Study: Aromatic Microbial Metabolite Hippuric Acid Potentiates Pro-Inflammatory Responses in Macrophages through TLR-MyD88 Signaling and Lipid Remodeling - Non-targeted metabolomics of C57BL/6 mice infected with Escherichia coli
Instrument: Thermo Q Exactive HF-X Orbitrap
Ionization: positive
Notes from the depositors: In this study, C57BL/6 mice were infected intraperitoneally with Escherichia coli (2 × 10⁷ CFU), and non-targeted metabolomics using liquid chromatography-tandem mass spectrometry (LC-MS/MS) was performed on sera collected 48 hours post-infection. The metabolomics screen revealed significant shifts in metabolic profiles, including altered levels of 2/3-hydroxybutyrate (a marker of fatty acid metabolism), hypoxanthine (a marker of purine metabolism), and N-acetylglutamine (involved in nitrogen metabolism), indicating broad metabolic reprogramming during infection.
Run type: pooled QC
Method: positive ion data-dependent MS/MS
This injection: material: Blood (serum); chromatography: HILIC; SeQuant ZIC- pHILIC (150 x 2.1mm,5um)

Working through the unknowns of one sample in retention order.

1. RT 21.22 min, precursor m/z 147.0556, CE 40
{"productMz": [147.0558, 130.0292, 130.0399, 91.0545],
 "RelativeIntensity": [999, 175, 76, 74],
 "annotation": ["C8H7N2O+ precursor", "", "", "C7H7+ loss of CN2O"]}
ID: Ion C8H7N2O+, likely [M+H]+ of C8H6N2O; structure open. Estimated probability 0.72. The spectrum may be mixed.
Ranked candidates for C8H6N2O [M+H]+: 0.04 2-aminoindol-3-one, NC1=Nc2ccccc2C1=O; 0.04 4-cyanobenzamide, N#Cc1ccc(C(N)=O)cc1; 0.04 3-imino-1-pyridin-3-ylprop-2-en-1-one, N=C=CC(=O)c1cccnc1; 0.88 none of these

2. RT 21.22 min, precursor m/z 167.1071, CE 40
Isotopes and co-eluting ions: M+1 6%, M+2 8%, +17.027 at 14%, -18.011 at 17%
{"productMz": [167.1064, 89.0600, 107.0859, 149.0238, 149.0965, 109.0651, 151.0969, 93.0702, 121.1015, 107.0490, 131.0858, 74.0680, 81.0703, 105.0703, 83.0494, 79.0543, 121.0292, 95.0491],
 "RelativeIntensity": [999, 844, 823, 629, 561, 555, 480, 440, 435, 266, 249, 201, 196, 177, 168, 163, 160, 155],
 "annotation": ["C10H15O2+ precursor", "", "C8H11+ loss of C2H4O2", "", "C10H13O+ loss of H2O", "C7H9O+ loss of C3H6O", "", "C7H9+ loss of C3H6O2", "C9H13+ loss of CH2O2", "C7H7O+ loss of C3H8O", "C10H11+ loss of 2 H2O", "", "C6H9+ loss of C4H6O2", "C8H9+ loss of C2H6O2", "C5H7O+ loss of C5H8O", "C6H7+ loss of C4H8O2", "", "C6H7O+ loss of C4H8O"]}
ID: Ion C10H15O2+, likely [M+H]+ of C10H14O2; structure open. Estimated probability 0.86.

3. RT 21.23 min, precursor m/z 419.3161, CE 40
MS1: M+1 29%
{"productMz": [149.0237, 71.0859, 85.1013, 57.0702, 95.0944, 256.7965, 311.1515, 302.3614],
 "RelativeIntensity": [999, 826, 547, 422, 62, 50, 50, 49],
 "annotation": ["C8H5O3+", "C5H11+", "C6H13+", "C4H9+", "", "", "", ""]}
ID: Ion C26H43O4+, likely [M+H]+ of C26H42O4; structure open. Class: Benzene and substituted derivatives. Estimated probability 0.98.
Ranked candidates for C26H42O4 [M+H]+: 0.30 Diisononyl phthalate, CC(C)CCCCCCOC(=O)c1ccccc1C(=O)OCCCCCCC(C)C; 0.05 Bis(3,5,5-trimethylhexyl) phthalate, CC(CCOC(=O)c1ccccc1C(=O)OCCC(C)CC(C)(C)C)CC(C)(C)C; 0.03 bis(2,4-dimethylheptyl) benzene-1,2-dicarboxylate, CCCC(C)CC(C)COC(=O)c1ccccc1C(=O)OCC(C)CC(C)CCC; 0.62 none of these
